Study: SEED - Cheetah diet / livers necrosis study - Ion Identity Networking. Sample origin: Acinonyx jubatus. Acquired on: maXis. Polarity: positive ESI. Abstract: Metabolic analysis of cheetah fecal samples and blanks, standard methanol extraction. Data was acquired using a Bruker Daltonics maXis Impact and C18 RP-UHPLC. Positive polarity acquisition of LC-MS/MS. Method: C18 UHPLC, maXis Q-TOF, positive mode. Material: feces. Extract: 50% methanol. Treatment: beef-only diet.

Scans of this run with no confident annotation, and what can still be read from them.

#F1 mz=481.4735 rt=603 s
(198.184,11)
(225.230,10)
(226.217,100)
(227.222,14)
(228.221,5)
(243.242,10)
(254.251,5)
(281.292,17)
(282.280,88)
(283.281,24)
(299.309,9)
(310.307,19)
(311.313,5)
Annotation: Tentative formulas, best first: C30H61N2O2+ (35% of fragment height). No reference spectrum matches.

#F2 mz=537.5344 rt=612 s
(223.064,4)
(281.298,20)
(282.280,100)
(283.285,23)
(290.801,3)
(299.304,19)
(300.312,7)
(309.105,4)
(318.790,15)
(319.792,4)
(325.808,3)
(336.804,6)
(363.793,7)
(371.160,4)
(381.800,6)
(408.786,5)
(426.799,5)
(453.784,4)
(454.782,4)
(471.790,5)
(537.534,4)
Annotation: [M+H]+ of C34H68N2O2; a weak lead is N-[2-(hexadecanoylamino)ethyl]hexadecanamide, CCCCCCCCCCCCCCCC(=O)NCCNC(=O)CCCCCCCCCCCCCCC or something close to it.
Possible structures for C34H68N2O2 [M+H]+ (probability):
0.65 N-[2-(hexadecanoylamino)ethyl]hexadecanamide, CCCCCCCCCCCCCCCC(=O)NCCNC(=O)CCCCCCCCCCCCCCC
0.35 not listed

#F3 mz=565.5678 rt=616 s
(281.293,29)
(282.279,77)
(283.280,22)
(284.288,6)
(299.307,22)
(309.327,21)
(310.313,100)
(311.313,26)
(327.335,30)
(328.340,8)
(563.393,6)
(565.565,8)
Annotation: Tentative composition C36H73N2O2+. The call may need more than this one scan.

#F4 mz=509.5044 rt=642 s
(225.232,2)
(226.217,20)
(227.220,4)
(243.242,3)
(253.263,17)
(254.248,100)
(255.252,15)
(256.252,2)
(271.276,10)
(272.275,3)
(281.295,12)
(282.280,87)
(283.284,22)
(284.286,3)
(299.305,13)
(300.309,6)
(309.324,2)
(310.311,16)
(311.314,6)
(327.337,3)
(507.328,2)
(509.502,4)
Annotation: Main product ions: 282.280 C18H36NO+, 254.248 C16H32NO+, 226.217 C14H28NO+. [M+H]+ of C32H64N2O2; a weak lead is N-[2-(tetradecanoylamino)ethyl]hexadecanamide, CCCCCCCCCCCCCCCC(=O)NCCNC(=O)CCCCCCCCCCCCC or something close to it. Likely class: Fatty Acyls.
Possible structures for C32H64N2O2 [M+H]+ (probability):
0.50 N-[2-(tetradecanoylamino)ethyl]hexadecanamide, CCCCCCCCCCCCCCCC(=O)NCCNC(=O)CCCCCCCCCCCCC
0.50 not listed

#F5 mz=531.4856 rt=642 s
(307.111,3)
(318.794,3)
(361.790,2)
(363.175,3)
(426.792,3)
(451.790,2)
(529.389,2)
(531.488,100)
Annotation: Composition C32H64N2NaO2+; not identified further. Another ion of the same compound would help confirm this.

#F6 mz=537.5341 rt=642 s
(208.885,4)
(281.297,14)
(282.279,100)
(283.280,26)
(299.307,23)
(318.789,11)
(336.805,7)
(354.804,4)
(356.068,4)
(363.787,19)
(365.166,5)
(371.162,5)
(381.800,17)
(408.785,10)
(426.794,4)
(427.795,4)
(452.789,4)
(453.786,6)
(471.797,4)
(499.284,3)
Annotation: Assigned ions: 299.307 C18H39N2O+, 282.279 C18H36NO+, 281.297 C18H37N2+. [M+H]+ of C34H68N2O2; a weak lead is N-[2-(hexadecanoylamino)ethyl]hexadecanamide, CCCCCCCCCCCCCCCC(=O)NCCNC(=O)CCCCCCCCCCCCCCC or something close to it. Likely class: Fatty Acyls.
Possible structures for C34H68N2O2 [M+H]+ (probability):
0.64 N-[2-(hexadecanoylamino)ethyl]hexadecanamide, CCCCCCCCCCCCCCCC(=O)NCCNC(=O)CCCCCCCCCCCCCCC
0.36 not listed

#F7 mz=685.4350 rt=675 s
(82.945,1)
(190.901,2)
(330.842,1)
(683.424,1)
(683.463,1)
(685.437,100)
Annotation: Composition C42H63NaO4P+; not identified further. Another ion of the same compound would help confirm this.

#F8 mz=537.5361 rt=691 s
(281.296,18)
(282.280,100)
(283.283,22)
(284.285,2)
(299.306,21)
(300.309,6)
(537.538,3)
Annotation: [M+H]+ of C34H68N2O2; a weak lead is N-[2-(hexadecanoylamino)ethyl]hexadecanamide, CCCCCCCCCCCCCCCC(=O)NCCNC(=O)CCCCCCCCCCCCCCC or something close to it. Likely class: Fatty Acyls.
Possible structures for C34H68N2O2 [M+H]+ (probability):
0.68 N-[2-(hexadecanoylamino)ethyl]hexadecanamide, CCCCCCCCCCCCCCCC(=O)NCCNC(=O)CCCCCCCCCCCCCCC
0.32 not listed

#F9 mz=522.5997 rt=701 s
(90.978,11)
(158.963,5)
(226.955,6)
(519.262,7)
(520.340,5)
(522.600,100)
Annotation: Reads as inorganic or metal-containing ion.

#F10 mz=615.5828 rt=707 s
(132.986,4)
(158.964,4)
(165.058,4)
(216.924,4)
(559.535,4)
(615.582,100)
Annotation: Reads as inorganic or metal-containing ion.

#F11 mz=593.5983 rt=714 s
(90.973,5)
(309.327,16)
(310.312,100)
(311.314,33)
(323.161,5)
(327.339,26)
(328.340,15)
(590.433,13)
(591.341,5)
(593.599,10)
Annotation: Tentative composition C38H77N2O2+. The call may need more than this one scan.
Possible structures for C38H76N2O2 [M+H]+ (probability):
0.52 CCCCCCCCCCCCCCCCCC(=O)NCCNC(=O)CCCCCCCCCCCCCCCCC
0.03 N-(2-aminoethyl)-N-octadecanoyloctadecanamide, CCCCCCCCCCCCCCCCCC(=O)N(CCN)C(=O)CCCCCCCCCCCCCCCCC
0.45 not listed

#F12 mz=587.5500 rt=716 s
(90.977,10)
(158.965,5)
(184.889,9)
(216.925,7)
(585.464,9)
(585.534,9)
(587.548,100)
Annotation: Reads as inorganic or metal-containing ion.

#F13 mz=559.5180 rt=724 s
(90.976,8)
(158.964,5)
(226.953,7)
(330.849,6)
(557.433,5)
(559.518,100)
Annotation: Reads as inorganic or metal-containing ion.

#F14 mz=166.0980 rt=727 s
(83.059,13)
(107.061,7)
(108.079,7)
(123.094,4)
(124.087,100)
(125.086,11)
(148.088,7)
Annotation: Neutral losses: C2H2O to 124.087. C8H12N3O+; most likely C8H11N3O as [M+H]+. No structure assigned. This scan alone may not settle the call.

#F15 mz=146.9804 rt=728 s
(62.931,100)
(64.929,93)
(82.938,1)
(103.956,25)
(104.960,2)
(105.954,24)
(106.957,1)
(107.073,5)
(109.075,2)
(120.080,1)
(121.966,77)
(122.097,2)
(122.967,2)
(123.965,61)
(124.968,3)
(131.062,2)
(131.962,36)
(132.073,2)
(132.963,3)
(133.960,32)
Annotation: Reads as inorganic or metal-containing ion.
